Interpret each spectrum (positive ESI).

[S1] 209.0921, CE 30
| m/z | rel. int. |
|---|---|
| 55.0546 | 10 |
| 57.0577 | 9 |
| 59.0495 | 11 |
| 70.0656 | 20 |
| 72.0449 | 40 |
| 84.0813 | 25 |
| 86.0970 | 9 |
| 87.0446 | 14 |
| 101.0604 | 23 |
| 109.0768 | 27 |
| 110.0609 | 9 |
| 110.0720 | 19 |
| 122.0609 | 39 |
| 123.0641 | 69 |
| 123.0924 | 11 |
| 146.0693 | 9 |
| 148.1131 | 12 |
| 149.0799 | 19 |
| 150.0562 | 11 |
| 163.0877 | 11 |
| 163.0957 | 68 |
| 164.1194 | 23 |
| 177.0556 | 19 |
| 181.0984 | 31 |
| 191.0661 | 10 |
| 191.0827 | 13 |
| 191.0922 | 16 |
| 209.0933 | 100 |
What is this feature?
Losses from the precursor: H2O to 191.0827, CO to 181.0984, CH2O2 to 163.0877, C3H2O3 to 123.0924. Fragments: 181.0984 C9H13N2O2+, 122.0609 C7H8NO+, 109.0768 C6H9N2+, 101.0604 C5H9O2+, 84.0813 C5H10N+, 72.0449 C3H6NO+. C10H13N2O3+; most likely C10H12N2O3 as [M+H]+. No structure assigned. Confidence 0.81.

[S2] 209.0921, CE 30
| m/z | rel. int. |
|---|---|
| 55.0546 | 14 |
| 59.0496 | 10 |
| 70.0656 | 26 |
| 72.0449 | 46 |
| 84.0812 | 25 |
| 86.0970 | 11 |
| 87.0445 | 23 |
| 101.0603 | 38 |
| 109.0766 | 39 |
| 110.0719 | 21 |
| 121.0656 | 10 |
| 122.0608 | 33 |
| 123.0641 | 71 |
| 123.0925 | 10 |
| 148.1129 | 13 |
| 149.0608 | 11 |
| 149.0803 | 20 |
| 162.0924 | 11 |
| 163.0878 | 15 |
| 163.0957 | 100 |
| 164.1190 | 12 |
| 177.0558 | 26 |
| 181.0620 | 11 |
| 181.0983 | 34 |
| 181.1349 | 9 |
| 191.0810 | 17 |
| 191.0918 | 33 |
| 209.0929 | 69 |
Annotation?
Losses from the precursor: H2O to 191.0810, CO to 181.0983, C2H4 to 181.0620, CH2O2 to 163.0878. Ion formula probably C10H13N2O3+. A better scan would help confirm this.

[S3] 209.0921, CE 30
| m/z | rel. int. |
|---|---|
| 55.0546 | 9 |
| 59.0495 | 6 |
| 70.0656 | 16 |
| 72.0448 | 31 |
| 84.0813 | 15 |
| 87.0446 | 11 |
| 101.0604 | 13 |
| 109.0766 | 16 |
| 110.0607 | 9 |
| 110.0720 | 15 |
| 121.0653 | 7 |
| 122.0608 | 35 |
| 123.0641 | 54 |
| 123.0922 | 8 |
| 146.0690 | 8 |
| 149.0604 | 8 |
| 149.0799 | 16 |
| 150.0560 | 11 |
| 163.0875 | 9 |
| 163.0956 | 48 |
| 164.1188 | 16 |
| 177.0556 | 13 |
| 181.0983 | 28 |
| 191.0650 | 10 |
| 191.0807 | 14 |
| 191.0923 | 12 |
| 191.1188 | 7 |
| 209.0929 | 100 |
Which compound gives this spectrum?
Losses from the precursor: CO to 181.0983, CH2O2 to 163.0875, C3H2O3 to 123.0922. Fragments with one fitting formula: 122.0608 C7H8NO+, 110.0607 C6H8NO+, 109.0766 C6H9N2+, 101.0604 C5H9O2+, 87.0446 C4H7O2+, 84.0813 C5H10N+, 72.0448 C3H6NO+, 70.0656 C4H8N+. No confident formula. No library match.

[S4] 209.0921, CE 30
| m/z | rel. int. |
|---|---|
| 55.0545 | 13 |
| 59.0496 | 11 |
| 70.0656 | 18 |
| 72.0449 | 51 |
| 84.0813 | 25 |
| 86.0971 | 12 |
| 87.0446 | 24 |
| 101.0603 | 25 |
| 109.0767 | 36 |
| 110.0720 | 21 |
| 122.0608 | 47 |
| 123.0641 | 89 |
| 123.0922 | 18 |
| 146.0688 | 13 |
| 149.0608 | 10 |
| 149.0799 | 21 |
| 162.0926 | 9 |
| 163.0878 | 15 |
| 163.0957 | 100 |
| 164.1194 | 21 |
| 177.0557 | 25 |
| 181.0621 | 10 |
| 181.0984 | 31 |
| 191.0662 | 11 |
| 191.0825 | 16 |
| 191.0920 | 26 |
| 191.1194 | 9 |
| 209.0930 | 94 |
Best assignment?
Losses from the precursor: H2O to 191.0825, CO to 181.0984, CH2O2 to 163.0878, C3H2O3 to 123.0922. Fragments: 181.0984 C9H13N2O2+, 122.0608 C7H8NO+, 109.0767 C6H9N2+, 101.0603 C5H9O2+, 84.0813 C5H10N+, 72.0449 C3H6NO+. C10H13N2O3+; most likely C10H12N2O3 as [M+H]+. No structure assigned. Confidence 0.80.

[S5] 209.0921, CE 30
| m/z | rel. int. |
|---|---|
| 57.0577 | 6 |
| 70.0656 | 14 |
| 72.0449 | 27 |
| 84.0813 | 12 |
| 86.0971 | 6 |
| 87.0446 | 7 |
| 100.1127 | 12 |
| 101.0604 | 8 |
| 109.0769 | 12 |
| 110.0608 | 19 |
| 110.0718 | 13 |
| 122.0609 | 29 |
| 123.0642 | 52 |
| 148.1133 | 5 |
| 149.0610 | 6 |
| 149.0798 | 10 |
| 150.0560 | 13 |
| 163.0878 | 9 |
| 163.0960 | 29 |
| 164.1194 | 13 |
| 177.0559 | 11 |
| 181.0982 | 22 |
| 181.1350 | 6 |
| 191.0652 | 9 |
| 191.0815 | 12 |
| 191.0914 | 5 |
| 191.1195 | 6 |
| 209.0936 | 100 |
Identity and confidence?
Losses from the precursor: H2O to 191.0815, CO to 181.0982, CH2O2 to 163.0878. Fragments: 181.0982 C9H13N2O2+, 122.0609 C7H8NO+, 110.0608 C6H8NO+, 72.0449 C3H6NO+. C10H13N2O3+; most likely C10H12N2O3 as [M+H]+. No structure assigned.

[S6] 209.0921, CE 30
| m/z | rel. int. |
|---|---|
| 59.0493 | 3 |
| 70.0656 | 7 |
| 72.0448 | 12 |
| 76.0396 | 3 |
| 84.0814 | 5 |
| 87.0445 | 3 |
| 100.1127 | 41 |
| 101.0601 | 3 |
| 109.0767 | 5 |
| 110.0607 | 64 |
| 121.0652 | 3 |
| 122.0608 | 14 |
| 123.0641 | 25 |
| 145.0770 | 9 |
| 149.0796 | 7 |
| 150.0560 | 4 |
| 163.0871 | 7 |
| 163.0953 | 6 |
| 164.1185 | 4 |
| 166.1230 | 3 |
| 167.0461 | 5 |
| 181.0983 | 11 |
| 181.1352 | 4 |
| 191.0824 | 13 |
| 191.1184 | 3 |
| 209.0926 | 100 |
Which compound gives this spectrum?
Losses from the precursor: H2O to 191.0824, CO to 181.0983, CH2O2 to 163.0871, CH2O2 + H2O to 145.0770. Peaks explained: 191.0824 C10H11N2O2+, 181.0983 C9H13N2O2+, 145.0770 C9H9N2+, 122.0608 C7H8NO+, 110.0607 C6H8NO+, 72.0448 C3H6NO+. C10H13N2O3+; most likely C10H12N2O3 as [M+H]+. No structure assigned. Confidence 0.83.

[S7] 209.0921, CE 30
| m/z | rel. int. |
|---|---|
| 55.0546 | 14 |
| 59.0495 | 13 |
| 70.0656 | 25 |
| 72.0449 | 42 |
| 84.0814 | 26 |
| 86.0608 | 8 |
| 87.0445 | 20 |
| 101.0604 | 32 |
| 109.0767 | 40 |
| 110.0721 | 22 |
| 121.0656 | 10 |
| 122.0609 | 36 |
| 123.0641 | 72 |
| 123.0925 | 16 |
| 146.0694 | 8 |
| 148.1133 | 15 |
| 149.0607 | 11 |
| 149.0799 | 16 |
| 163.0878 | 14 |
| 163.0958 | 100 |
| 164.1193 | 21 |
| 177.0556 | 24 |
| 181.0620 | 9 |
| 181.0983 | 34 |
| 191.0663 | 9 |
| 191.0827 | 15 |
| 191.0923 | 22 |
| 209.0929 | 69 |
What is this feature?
Losses from the precursor: H2O to 191.0827, CO to 181.0983, CH2O2 to 163.0878, C3H2O3 to 123.0925. C10H13N2O3+; most likely C10H12N2O3 as [M+H]+. No structure assigned. A better scan would help confirm this. Confidence 0.74.

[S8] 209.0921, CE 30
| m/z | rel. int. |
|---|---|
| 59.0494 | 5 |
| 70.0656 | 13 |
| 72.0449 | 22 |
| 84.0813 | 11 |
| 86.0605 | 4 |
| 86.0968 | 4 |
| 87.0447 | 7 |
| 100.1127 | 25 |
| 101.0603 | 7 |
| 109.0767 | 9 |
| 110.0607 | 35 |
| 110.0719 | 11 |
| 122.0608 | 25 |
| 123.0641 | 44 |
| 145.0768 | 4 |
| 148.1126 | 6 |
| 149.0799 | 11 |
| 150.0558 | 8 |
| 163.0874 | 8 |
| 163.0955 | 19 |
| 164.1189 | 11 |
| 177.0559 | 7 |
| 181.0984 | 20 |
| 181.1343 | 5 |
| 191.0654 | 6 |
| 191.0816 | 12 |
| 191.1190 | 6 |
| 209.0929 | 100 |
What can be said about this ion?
Losses from the precursor: H2O to 191.0816, CO to 181.0984, CH2O2 to 163.0874. Fragments: 122.0608 C7H8NO+, 110.0607 C6H8NO+. C10H13N2O3+; most likely C10H12N2O3 as [M+H]+. No structure assigned. Confidence 0.81.

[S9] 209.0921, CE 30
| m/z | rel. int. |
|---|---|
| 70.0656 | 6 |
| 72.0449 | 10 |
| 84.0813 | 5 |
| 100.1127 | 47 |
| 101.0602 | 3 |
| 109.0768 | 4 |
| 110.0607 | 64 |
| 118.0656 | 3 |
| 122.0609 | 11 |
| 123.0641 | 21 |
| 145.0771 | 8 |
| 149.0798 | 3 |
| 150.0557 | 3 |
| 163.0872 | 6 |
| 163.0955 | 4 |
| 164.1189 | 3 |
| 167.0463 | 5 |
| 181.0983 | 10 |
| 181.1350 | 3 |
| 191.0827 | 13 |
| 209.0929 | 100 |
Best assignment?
Losses from the precursor: H2O to 191.0827, CO to 181.0983, CH2O2 + H2O to 145.0771. Fragment formulas: 191.0827 C10H11N2O2+, 181.0983 C9H13N2O2+, 122.0609 C7H8NO+, 110.0607 C6H8NO+. C10H13N2O3+; most likely C10H12N2O3 as [M+H]+. No structure assigned. Confidence 0.84.

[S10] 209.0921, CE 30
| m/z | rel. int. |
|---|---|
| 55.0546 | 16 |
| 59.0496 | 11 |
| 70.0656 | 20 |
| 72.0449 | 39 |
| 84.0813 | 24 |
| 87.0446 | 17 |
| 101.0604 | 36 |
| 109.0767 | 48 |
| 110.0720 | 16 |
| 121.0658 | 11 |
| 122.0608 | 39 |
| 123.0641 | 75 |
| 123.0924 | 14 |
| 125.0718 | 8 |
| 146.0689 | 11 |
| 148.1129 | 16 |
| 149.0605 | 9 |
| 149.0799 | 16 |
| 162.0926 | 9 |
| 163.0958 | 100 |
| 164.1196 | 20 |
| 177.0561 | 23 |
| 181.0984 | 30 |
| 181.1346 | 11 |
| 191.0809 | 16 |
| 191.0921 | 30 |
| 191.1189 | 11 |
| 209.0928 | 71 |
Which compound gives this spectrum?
Losses from the precursor: H2O to 191.0809, CO to 181.0984, C3H2O3 to 123.0924. Fragments with one fitting formula: 122.0608 C7H8NO+, 109.0767 C6H9N2+, 101.0604 C5H9O2+, 87.0446 C4H7O2+, 84.0813 C5H10N+, 72.0449 C3H6NO+, 70.0656 C4H8N+, 55.0546 C4H7+. No confident formula. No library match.

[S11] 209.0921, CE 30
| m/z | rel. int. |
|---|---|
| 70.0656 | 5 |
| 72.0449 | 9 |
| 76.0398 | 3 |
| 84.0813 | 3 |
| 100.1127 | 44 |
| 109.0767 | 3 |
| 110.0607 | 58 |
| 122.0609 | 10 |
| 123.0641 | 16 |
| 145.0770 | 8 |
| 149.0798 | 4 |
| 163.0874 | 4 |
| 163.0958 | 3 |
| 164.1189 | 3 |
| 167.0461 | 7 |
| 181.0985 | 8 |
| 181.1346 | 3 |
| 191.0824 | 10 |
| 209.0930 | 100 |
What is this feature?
Losses from the precursor: H2O to 191.0824, CO to 181.0985, C3H6 to 167.0461, CH2O2 + H2O to 145.0770. Peaks explained: 191.0824 C10H11N2O2+, 122.0609 C7H8NO+, 110.0607 C6H8NO+, 72.0449 C3H6NO+. C10H13N2O3+; most likely C10H12N2O3 as [M+H]+. No structure assigned. Confidence 0.84.

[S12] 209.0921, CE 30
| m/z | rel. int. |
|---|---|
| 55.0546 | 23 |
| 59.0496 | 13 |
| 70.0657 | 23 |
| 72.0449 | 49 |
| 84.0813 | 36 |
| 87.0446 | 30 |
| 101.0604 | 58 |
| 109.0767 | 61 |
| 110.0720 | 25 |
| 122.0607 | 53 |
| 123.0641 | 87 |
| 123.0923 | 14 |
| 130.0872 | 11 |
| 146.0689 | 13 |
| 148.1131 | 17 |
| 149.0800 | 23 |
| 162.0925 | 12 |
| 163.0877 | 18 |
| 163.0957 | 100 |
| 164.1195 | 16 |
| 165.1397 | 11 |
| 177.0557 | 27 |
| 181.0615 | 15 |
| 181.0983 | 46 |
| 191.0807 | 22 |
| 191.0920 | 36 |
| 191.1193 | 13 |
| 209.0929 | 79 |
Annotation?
Losses from the precursor: CO to 181.0983, C2H4 to 181.0615, CH2O2 to 163.0877, C3H2O3 to 123.0923. Fragments with one fitting formula: 122.0607 C7H8NO+, 109.0767 C6H9N2+, 101.0604 C5H9O2+, 87.0446 C4H7O2+, 84.0813 C5H10N+, 72.0449 C3H6NO+, 70.0657 C4H8N+, 55.0546 C4H7+. No confident formula. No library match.

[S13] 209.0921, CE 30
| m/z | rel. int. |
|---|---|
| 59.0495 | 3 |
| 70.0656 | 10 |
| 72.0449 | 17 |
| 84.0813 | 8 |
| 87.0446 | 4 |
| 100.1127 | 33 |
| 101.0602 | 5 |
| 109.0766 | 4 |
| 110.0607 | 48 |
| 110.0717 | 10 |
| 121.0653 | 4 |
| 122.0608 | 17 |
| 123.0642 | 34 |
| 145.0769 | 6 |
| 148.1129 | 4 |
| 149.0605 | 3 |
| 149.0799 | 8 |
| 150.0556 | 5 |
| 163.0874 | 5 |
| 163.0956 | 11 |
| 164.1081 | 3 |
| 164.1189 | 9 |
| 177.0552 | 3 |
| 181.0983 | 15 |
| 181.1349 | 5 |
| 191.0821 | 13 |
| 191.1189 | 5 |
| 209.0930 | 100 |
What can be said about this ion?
Losses from the precursor: H2O to 191.0821, CO to 181.0983, CH2O2 to 163.0874, CH2O2 + H2O to 145.0769. Fragment formulas: 122.0608 C7H8NO+, 110.0607 C6H8NO+. C10H13N2O3+; most likely C10H12N2O3 as [M+H]+. No structure assigned. Confidence 0.79.

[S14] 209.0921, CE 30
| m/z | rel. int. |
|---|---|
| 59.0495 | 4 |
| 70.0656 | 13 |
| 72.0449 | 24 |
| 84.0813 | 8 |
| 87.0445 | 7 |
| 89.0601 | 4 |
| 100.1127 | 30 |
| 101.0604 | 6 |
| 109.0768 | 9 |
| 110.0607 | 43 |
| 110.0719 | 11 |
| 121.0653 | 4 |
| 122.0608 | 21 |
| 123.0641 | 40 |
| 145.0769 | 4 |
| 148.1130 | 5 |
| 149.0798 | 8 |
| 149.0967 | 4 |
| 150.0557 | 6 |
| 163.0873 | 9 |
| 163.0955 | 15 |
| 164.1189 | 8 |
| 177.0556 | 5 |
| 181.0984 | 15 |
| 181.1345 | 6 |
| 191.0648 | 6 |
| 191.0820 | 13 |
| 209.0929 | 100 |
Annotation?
Losses from the precursor: H2O to 191.0820, CO to 181.0984, CH2O2 to 163.0873. Fragment formulas: 191.0820 C10H11N2O2+, 181.0984 C9H13N2O2+, 122.0608 C7H8NO+, 110.0607 C6H8NO+, 72.0449 C3H6NO+, 70.0656 C4H8N+. C10H13N2O3+; most likely C10H12N2O3 as [M+H]+. No structure assigned. Confidence 0.80.

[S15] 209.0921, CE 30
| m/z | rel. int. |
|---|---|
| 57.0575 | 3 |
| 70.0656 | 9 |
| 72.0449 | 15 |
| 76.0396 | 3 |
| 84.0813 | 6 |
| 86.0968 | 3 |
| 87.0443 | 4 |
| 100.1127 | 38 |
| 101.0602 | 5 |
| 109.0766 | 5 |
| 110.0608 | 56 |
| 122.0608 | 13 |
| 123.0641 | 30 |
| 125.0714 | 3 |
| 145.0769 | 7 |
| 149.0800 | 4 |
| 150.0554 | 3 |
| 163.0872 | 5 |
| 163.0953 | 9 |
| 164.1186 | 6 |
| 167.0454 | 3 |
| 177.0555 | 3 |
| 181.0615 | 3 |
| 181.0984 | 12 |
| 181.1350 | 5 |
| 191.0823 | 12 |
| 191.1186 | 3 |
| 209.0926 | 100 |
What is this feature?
Losses from the precursor: H2O to 191.0823, CO to 181.0984, CH2O2 + H2O to 145.0769. Assigned ions: 110.0608 C6H8NO+, 72.0449 C3H6NO+. C10H13N2O3+; most likely C10H12N2O3 as [M+H]+. No structure assigned. Confidence 0.79.

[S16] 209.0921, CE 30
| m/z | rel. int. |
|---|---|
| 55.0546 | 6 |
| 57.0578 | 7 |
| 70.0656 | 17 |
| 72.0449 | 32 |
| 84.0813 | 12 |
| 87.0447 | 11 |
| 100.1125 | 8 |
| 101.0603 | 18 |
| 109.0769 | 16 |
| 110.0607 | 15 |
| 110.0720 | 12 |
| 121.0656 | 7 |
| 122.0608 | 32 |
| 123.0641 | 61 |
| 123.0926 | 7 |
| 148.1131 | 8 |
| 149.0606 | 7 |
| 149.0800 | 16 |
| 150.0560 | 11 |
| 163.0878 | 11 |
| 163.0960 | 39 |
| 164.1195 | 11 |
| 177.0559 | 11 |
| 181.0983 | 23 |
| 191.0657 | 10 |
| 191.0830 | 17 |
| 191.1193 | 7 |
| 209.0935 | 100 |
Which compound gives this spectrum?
Losses from the precursor: H2O to 191.0830, CO to 181.0983, CH2O2 to 163.0878, C3H2O3 to 123.0926. Main product ions: 191.0830 C10H11N2O2+, 181.0983 C9H13N2O2+, 122.0608 C7H8NO+, 101.0603 C5H9O2+, 72.0449 C3H6NO+, 70.0656 C4H8N+. C10H13N2O3+; most likely C10H12N2O3 as [M+H]+. No structure assigned. Confidence 0.81.

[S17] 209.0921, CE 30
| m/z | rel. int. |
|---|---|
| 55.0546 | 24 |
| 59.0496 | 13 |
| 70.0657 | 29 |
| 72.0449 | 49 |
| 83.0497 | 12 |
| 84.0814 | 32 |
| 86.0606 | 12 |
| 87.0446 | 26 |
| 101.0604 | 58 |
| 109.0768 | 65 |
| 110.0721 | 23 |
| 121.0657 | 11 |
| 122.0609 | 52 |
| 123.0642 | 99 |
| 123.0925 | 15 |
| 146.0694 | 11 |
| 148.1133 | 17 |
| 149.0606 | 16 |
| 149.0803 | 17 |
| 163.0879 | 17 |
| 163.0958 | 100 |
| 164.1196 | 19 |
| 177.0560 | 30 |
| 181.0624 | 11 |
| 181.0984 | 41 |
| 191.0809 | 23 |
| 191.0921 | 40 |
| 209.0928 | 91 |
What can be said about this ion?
Losses from the precursor: H2O to 191.0809, CO to 181.0984, CH2O2 to 163.0879, C3H2O3 to 123.0925. Main product ions: 122.0609 C7H8NO+, 109.0768 C6H9N2+, 101.0604 C5H9O2+, 72.0449 C3H6NO+. C10H13N2O3+; most likely C10H12N2O3 as [M+H]+. No structure assigned. Confidence 0.80.

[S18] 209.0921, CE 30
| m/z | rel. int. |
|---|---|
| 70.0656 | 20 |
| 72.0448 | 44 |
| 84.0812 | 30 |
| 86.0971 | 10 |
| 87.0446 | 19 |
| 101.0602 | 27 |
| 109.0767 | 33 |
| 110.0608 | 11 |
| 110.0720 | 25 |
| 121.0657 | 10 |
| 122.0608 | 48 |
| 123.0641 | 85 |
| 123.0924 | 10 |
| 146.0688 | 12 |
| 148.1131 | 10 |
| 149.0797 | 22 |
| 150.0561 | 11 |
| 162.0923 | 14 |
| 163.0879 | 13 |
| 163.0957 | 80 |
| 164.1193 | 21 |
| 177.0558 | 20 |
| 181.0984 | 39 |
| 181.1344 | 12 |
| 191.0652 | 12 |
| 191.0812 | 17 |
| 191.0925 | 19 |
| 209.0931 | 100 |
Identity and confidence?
Losses from the precursor: H2O to 191.0812, CO to 181.0984, CH2O2 to 163.0879, C3H2O3 to 123.0924. Fragment formulas: 181.0984 C9H13N2O2+, 122.0608 C7H8NO+, 72.0448 C3H6NO+. C10H13N2O3+; most likely C10H12N2O3 as [M+H]+. No structure assigned. Confidence 0.80.

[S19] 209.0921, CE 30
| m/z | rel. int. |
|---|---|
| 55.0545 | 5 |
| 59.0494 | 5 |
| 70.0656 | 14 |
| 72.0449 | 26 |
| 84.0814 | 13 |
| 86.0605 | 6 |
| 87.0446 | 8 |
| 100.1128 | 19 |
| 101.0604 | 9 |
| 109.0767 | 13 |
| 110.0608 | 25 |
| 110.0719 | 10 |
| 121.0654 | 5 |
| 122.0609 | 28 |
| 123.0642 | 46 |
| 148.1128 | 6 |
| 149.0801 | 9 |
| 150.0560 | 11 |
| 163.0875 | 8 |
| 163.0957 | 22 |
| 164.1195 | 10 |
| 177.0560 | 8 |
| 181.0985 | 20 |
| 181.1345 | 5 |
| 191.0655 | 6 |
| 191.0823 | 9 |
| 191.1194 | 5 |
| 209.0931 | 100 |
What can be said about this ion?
Losses from the precursor: H2O to 191.0823, CO to 181.0985, CH2O2 to 163.0875. Assigned ions: 122.0609 C7H8NO+, 72.0449 C3H6NO+. C10H13N2O3+; most likely C10H12N2O3 as [M+H]+. No structure assigned. Confidence 0.81.

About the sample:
Instrument: Thermo Orbitrap Exploris 480
Preparation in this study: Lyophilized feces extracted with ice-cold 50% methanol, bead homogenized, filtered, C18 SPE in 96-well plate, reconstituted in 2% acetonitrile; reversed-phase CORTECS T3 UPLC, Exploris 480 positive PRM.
Run details: material: feces; extract: 50% methanol, C18 solid phase extraction; clinical group: ME/CFS patient; chromatography: Reversed phase; CORTECS UPLC T3 (50 x 2.1mm, 1.6um); condition: MECFS
Data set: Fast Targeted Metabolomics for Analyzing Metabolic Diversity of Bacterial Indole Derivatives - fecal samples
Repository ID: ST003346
